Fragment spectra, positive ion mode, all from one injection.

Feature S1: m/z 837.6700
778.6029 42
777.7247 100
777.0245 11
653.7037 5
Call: Ion formula probably C47H93N2NaO6P+. The selected precursor is its M+2 isotope peak. RT 60.3 min.

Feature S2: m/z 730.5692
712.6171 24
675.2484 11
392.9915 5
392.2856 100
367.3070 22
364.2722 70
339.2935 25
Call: Ion formula C41H81NO7P+; adduct and structure open. This scan alone may not settle the call. RT 60.6 min.

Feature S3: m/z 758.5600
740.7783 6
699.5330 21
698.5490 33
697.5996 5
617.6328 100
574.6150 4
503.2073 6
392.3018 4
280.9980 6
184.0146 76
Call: Ion formula probably C40H82NNaO8P+. This ion alone may not settle the call. RT 60.8 min.

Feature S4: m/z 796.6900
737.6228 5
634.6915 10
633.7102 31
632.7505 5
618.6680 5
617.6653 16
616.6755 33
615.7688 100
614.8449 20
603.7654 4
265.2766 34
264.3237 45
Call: Ion formula probably C48H92NO7+. The selected precursor is its M+2 isotope peak. RT 61.9 min.

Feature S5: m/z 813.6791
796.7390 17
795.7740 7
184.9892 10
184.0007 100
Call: Probably SM 42:2;O2, C47H93N2O6P, as [M+H]+. This ion alone may not settle the call. RT 62.2 min.
Assigned peaks: 184.0007 C3H7NO6P+

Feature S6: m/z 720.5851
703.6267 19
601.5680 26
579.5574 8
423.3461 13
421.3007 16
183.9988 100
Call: Ion formula probably C40H83NO7P+. RT 62.6 min.
Assigned peaks: 183.9988 C3H7NO6P+; 601.5680 C37H78O3P+

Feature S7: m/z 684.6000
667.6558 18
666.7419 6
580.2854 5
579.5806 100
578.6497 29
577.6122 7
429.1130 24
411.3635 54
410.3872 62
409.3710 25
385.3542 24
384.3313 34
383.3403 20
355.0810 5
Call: Likely siloxane background ion. This scan alone may not settle the call. RT 63.4 min.

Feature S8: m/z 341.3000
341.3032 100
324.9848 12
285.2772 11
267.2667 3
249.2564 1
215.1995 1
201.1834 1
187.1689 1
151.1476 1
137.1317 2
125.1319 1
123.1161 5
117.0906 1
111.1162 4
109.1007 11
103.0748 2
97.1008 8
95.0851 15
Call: C21H41O3+; most likely C21H40O3 as [M+H]+. No structure assigned. RT 63.8 min.
Assigned peaks: 95.0851 C7H11+; 97.1008 C7H13+; 103.0748 C5H11O2+; 109.1007 C8H13+; 111.1162 C8H15+; 117.0906 C6H13O2+; 123.1161 C9H15+; 125.1319 C9H17+; 137.1317 C10H17+; 151.1476 C11H19+; 187.1689 C11H23O2+; 201.1834 C12H25O2+; 215.1995 C13H27O2+; 249.2564 C18H33+; 267.2667 C18H35O+; 285.2772 C18H37O2+; 341.3032 C21H41O3+ (precursor)

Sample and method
Sample origin: Mus musculus
MS platform: LTQ Orbitrap Velos
Time: 7 days
Method: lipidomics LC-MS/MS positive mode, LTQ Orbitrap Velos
Material: lung
Title: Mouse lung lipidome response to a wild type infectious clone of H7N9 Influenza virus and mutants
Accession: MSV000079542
